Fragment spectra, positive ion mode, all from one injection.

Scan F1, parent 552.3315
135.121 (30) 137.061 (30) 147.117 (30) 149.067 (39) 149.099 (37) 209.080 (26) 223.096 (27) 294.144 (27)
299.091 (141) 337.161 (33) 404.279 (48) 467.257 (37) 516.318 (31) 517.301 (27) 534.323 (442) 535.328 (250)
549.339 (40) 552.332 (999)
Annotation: Best ion formula, uncertain: C33H46NO6+. Observed at 305 s.
Peak formulas, by exact mass: m/z 552.332 C33H46NO6+ precursor; m/z 535.328 C33H45NO5+•; m/z 534.323 C33H44NO5+ (H2O lost); m/z 467.257 C32H35O3+ (CH11NO3 lost); m/z 404.279 C24H38NO4+; m/z 299.091 C17H15O5+; m/z 223.096 C12H15O4+; m/z 147.117 C11H15+; m/z 137.061 C8H9O2+

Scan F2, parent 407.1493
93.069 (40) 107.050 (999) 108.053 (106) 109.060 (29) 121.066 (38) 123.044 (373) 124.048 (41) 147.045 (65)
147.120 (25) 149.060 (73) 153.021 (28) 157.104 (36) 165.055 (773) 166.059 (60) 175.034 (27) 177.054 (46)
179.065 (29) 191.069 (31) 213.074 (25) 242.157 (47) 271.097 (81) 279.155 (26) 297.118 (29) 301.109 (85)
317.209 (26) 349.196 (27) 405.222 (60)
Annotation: C24H23O6+; most likely C24H22O6 as [M+H]+. No structure assigned. Observed at 305 s.
Peak formulas, by exact mass: m/z 301.109 C17H17O5+; m/z 271.097 C16H15O4+; m/z 177.054 C10H9O3+; m/z 165.055 C9H9O3+; m/z 149.060 C9H9O2+; m/z 147.045 C9H7O2+; m/z 107.050 C7H7O+

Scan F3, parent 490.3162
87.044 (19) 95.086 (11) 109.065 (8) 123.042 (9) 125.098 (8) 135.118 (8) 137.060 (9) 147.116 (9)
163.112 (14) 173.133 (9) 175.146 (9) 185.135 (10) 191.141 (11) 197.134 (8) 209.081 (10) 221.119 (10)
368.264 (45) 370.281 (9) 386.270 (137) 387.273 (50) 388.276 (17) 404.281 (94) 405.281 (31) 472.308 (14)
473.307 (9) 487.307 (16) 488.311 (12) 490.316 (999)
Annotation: Best ion formula, uncertain: C28H44NO6+. Observed at 280 s.
Peak formulas, by exact mass: m/z 472.308 C28H42NO5+ (H2O lost); m/z 404.281 C24H38NO4+ (C4H6O2 lost); m/z 386.270 C24H36NO3+; m/z 209.081 C11H13O4+; m/z 173.133 C13H17+; m/z 163.112 C11H15O+; m/z 137.060 C8H9O2+; m/z 135.118 C10H15+; m/z 109.065 C7H9O+; m/z 95.086 C7H11+; m/z 87.044 C4H7O2+

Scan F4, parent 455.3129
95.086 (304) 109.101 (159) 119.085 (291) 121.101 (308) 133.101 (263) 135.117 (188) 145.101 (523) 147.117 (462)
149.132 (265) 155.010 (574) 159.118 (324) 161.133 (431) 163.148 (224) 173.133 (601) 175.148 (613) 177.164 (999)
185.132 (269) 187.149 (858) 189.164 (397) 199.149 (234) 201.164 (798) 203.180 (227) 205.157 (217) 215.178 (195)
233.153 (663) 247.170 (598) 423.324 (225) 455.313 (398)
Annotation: Best ion formula, uncertain: C27H44NaO4+. A better scan would help confirm this. Observed at 391 s.
Candidates for C27H44O4 [M+Na]+, with the chance of each: Calcitetrol, C=C1C(=CC=C2CCCC3(C)C2CCC3C(C)CCC(O)C(C)(C)O)CC(O)CC1O, p=0.14; other, p=0.86
Peak formulas, by exact mass: m/z 455.313 C27H44NaO4+ precursor; m/z 247.170 C16H23O2+; m/z 233.153 C15H21O2+; m/z 205.157 C12H22NaO+; m/z 203.180 C15H23+; m/z 201.164 C15H21+; m/z 199.149 C15H19+; m/z 189.164 C14H21+; m/z 187.149 C14H19+; m/z 185.132 C14H17+; m/z 177.164 C13H21+; m/z 175.148 C13H19+; m/z 173.133 C13H17+; m/z 163.148 C12H19+; m/z 161.133 C12H17+; m/z 159.118 C12H15+; m/z 149.132 C11H17+; m/z 147.117 C11H15+; m/z 145.101 C11H13+; m/z 135.117 C10H15+; m/z 133.101 C10H13+; m/z 121.101 C9H13+; m/z 119.085 C9H11+; m/z 109.101 C8H13+; m/z 95.086 C7H11+

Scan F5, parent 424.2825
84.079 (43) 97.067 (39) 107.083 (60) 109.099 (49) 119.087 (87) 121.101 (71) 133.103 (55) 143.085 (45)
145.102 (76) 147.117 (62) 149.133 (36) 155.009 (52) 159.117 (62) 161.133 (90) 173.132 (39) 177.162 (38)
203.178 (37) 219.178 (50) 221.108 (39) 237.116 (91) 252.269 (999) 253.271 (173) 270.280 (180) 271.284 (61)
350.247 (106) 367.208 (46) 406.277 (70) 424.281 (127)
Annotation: Best ion formula, uncertain: C20H43NO6P+. A better scan would help confirm this. Observed at 369 s.
Peak formulas, by exact mass: m/z 424.281 C20H43NO6P+ precursor; m/z 350.247 C17H37NO4P+ (C3H6O2 lost); m/z 270.280 C17H36NO+; m/z 252.269 C17H34N+; m/z 161.133 C12H17+; m/z 159.117 C12H15+; m/z 147.117 C11H15+; m/z 145.102 C11H13+; m/z 143.085 C11H11+; m/z 121.101 C9H13+

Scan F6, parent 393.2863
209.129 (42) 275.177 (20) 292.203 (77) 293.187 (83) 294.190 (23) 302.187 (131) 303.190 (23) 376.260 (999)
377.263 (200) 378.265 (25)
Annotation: Tentatively CC(C)(C)C(=O)Nc1cc(NC(=O)C(C)(C)C)cc(NC(=O)C(C)(C)C)c1 (C21H33N3O3, [M+NH4]+). Likely class: Benzene and substituted derivatives. Observed at 327 s.
Candidates for C21H33N3O3 [M+NH4]+, with the chance of each: CC(C)(C)C(=O)Nc1cc(NC(=O)C(C)(C)C)cc(NC(=O)C(C)(C)C)c1, p=0.67; N-[3,5-bis(2-methylbutanoylamino)phenyl]-2-methylbutanamide, CCC(C)C(=O)Nc1cc(NC(=O)C(C)CC)cc(NC(=O)C(C)CC)c1, p=0.05; other, p=0.28
Peak formulas, by exact mass: m/z 376.260 C21H34N3O3+ (NH3 lost); m/z 302.187 C19H26O3+•; m/z 293.187 C16H25N2O3+; m/z 292.203 C16H26N3O2+; m/z 209.129 C11H17N2O2+

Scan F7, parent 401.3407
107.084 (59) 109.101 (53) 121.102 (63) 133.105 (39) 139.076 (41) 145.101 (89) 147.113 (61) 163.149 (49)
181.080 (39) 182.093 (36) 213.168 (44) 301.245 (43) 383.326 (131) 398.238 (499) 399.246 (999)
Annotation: Best ion formula, uncertain: C27H45O2+. Much of the strong signal is not assigned to this ion. Observed at 325 s.

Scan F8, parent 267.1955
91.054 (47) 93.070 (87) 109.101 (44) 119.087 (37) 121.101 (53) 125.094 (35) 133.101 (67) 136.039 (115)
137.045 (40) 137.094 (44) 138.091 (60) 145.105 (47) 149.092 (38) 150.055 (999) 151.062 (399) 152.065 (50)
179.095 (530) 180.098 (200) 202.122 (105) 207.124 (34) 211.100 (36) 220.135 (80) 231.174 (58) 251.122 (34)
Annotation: Best ion formula, uncertain: C16H27O3+. This ion alone may not settle the call. Much of the strong signal is not assigned to this ion. Observed at 281 s.

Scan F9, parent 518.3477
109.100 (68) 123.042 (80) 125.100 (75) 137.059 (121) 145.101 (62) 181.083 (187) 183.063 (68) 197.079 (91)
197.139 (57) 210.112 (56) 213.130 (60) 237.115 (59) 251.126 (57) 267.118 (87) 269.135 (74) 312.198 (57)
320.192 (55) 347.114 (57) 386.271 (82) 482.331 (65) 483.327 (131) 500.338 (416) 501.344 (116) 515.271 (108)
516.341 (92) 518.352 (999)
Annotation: Best ion formula, uncertain: C30H48NO6+. Observed at 306 s.

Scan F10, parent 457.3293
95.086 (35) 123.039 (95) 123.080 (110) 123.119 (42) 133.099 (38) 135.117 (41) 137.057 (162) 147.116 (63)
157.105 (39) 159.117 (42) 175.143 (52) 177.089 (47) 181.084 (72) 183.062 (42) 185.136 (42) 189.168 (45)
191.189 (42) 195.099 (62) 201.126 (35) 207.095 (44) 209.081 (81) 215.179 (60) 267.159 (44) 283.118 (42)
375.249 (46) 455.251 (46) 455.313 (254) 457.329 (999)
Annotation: Best ion formula, uncertain: C27H46NaO4+. A better scan would help confirm this. Observed at 411 s.

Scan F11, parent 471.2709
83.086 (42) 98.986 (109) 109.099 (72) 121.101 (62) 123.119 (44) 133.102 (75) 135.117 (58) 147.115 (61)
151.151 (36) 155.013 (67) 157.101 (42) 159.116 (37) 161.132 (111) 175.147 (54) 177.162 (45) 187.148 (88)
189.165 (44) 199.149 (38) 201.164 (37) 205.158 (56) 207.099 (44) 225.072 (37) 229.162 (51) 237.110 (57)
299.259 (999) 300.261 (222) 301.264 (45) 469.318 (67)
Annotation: Probably LPG 15:0, C21H43O9P, as [M+H]+. Observed at 373 s.
Peak formulas, by exact mass: m/z 299.259 C18H35O3+; m/z 205.158 C14H21O+; m/z 189.165 C14H21+; m/z 187.148 C14H19+; m/z 161.132 C12H17+; m/z 157.101 C12H13+; m/z 135.117 C10H15+; m/z 133.102 C10H13+; m/z 121.101 C9H13+; m/z 83.086 C6H11+

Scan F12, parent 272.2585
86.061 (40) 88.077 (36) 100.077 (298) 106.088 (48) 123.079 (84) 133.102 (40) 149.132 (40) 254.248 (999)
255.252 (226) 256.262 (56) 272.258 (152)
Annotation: Best ion formula, uncertain: C16H34NO2+. This ion alone may not settle the call. Observed at 318 s.
Peak formulas, by exact mass: m/z 272.258 C16H34NO2+ precursor; m/z 254.248 C16H32NO+ (H2O lost); m/z 149.132 C11H17+; m/z 133.102 C10H13+; m/z 100.077 C5H10NO+

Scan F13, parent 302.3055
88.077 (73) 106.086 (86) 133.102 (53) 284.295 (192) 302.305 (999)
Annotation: C18H40NO2+; most likely C18H39NO2 as [M+H]+. No structure assigned. Observed at 349 s.
Candidates for C18H39NO2 [M+H]+, with the chance of each: 2,2'-(Tetradecylimino)diethanol, CCCCCCCCCCCCCCN(CCO)CCO, p=0.38; other, p=0.62
Peak formulas, by exact mass: m/z 302.305 C18H40NO2+ precursor; m/z 284.295 C18H38NO+ (H2O lost); m/z 106.086 C4H12NO2+

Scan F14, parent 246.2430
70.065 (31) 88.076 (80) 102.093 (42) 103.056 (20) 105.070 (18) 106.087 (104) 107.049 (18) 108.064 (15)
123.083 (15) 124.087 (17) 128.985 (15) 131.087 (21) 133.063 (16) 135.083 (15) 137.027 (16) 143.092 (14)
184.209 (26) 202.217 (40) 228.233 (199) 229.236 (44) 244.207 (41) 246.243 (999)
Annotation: C14H32NO2+; most likely C14H31NO2 as [M+H]+. No structure assigned. A better scan would help confirm this. Observed at 271 s.
Candidates for C14H28O2 [M+NH4]+, with the chance of each: Myristic acid, CCCCCCCCCCCCCC(=O)O, p=0.16; other, p=0.84
Peak formulas, by exact mass: m/z 246.243 C14H32NO2+ precursor; m/z 228.233 C14H30NO+ (H2O lost); m/z 202.217 C12H28NO+ (C2H4O lost); m/z 106.087 C4H12NO2+; m/z 88.076 C4H10NO+; m/z 70.065 C4H8N+

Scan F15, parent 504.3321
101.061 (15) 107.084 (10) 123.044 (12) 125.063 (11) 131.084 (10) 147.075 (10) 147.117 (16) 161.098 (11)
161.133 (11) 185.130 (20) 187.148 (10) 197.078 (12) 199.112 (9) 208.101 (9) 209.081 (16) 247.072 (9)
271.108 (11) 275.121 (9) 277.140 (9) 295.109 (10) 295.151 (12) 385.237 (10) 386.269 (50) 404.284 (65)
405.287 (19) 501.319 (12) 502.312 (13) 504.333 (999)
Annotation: Best ion formula, uncertain: C29H46NO6+. A better scan would help confirm this. Observed at 286 s.

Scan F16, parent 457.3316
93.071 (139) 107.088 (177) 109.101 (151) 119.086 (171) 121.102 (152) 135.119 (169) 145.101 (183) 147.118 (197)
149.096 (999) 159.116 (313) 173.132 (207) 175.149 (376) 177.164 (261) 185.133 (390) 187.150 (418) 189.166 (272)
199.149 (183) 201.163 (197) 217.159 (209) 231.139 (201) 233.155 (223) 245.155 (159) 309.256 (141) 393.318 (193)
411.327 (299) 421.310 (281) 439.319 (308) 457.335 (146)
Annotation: C29H45O4+; most likely C29H44O4 as [M+H]+. No structure assigned. Observed at 372 s.
Candidates for C29H44O4 [M+H]+, with the chance of each: 30-Norhederagenin, C=C1CCC2(C(=O)O)CCC3(C)C(=CCC4C5(C)CCC(O)C(C)(CO)C5CCC43C)C2C1, p=0.11; CC(C)=CCCC1=C2C(CC3(C)C2CC(O)C2C4(C)CCC(O)C(C)C4CCC23C)OC1=O, p=0.04; other, p=0.85
Peak formulas, by exact mass: m/z 457.335 C29H45O4+ precursor; m/z 421.310 C29H41O2+ (2 H2O lost); m/z 411.327 C28H43O2+ (CH2O2 lost); m/z 393.318 C28H41O+ (CH2O2 + H2O lost); m/z 309.256 C23H33+; m/z 245.155 C16H21O2+; m/z 233.155 C15H21O2+; m/z 231.139 C15H19O2+; m/z 217.159 C15H21O+; m/z 201.163 C15H21+; m/z 199.149 C15H19+; m/z 185.133 C14H17+; m/z 177.164 C13H21+; m/z 175.149 C13H19+; m/z 173.132 C13H17+; m/z 159.116 C12H15+; m/z 149.096 C10H13O+; m/z 147.118 C11H15+; m/z 145.101 C11H13+; m/z 121.102 C9H13+; m/z 119.086 C9H11+; m/z 109.101 C8H13+

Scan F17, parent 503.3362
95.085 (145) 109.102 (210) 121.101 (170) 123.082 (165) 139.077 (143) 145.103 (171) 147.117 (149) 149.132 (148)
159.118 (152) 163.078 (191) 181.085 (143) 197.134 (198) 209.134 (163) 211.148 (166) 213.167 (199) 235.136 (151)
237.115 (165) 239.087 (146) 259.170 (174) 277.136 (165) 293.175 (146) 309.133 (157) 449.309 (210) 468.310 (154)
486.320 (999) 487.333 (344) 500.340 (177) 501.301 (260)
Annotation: Best ion formula, uncertain: C30H47O6+. Observed at 294 s.

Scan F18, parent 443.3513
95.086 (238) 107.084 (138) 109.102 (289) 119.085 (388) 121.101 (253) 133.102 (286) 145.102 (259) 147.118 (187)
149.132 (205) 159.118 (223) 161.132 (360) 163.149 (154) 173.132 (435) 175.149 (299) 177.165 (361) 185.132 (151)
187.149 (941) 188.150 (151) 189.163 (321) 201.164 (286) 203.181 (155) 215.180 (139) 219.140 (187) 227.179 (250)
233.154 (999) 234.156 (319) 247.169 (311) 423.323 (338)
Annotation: C29H47O3+; most likely C29H46O3 as [M+H]+. No structure assigned. Observed at 355 s.
Peak formulas, by exact mass: m/z 247.169 C16H23O2+; m/z 233.154 C15H21O2+; m/z 227.179 C17H23+; m/z 215.180 C16H23+; m/z 201.164 C15H21+; m/z 189.163 C14H21+; m/z 187.149 C14H19+; m/z 185.132 C14H17+; m/z 177.165 C13H21+; m/z 175.149 C13H19+; m/z 173.132 C13H17+; m/z 163.149 C12H19+; m/z 161.132 C12H17+; m/z 159.118 C12H15+; m/z 149.132 C11H17+; m/z 147.118 C11H15+; m/z 145.102 C11H13+; m/z 133.102 C10H13+; m/z 121.101 C9H13+; m/z 109.102 C8H13+; m/z 95.086 C7H11+

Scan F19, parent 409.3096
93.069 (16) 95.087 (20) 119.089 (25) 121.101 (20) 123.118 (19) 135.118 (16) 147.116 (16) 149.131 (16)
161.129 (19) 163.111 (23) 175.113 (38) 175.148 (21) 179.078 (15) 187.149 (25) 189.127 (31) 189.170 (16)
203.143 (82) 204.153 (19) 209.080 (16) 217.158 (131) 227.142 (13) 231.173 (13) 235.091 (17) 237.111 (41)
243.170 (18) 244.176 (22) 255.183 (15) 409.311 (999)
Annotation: Best ion formula, uncertain: C28H41O2+. Observed at 454 s.
Candidates for C28H40O2 [M+H]+, with the chance of each: CC1CC(=O)CC2(C)C1CCC1(C)C2CC=C2C3=C(CCC(C)(C)C3=O)CCC21C, p=0.32; other, p=0.68
Peak formulas, by exact mass: m/z 409.311 C28H41O2+ precursor; m/z 217.158 C15H21O+; m/z 203.143 C14H19O+; m/z 189.127 C13H17O+; m/z 187.149 C14H19+; m/z 175.148 C13H19+; m/z 163.111 C11H15O+; m/z 147.116 C11H15+; m/z 135.118 C10H15+; m/z 123.118 C9H15+; m/z 121.101 C9H13+; m/z 95.087 C7H11+

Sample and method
Organism or sample type: Ceratotherium simum simum
Acquired on: maXis
Study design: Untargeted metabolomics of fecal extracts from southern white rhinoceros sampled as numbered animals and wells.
Extract: methanol
Method: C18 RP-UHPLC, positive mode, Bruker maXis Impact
Material: feces
Title: SD Zoo - TheWilds - Maxis
